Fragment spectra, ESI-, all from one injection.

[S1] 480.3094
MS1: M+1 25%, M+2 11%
283.264/100 [C18H35O2- loss of C5H12NO5P] 480.307/49 [C23H47NO7P- (precursor)] 278.070/39 326.222/36 455.525/34 264.964/32 255.234/32 [C16H31O2-]
Annotation: A weak lead: LPE 18:0, C23H48NO7P, [M-H]-. It comes off at 23.9 min. CE 25.

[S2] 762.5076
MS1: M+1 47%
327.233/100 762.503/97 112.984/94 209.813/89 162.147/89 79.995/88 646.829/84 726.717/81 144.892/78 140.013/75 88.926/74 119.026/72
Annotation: Ion formula probably C43H73NO8P-. A better scan would help confirm this. Much of the strong signal is not assigned to this ion. It comes off at 24.0 min. CE 25.

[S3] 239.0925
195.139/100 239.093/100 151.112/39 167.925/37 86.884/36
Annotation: Ion formula probably C12H15O5-. The spectrum may be mixed. It comes off at 23.9 min. CE 25.

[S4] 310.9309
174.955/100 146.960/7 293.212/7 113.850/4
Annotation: Likely inorganic or metal-containing ion. The spectrum may be mixed. It comes off at 23.9 min. CE 25.

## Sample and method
MS platform: Thermo Q Exactive Plus Orbitrap
Sample metadata: method: negative mode, reversed phase C18; run type: pooled QC; material: Liver; chromatography: Reversed phase; ACQUITY UPLC CSH C18 (100 x 2.1mm,1.7um)
Project: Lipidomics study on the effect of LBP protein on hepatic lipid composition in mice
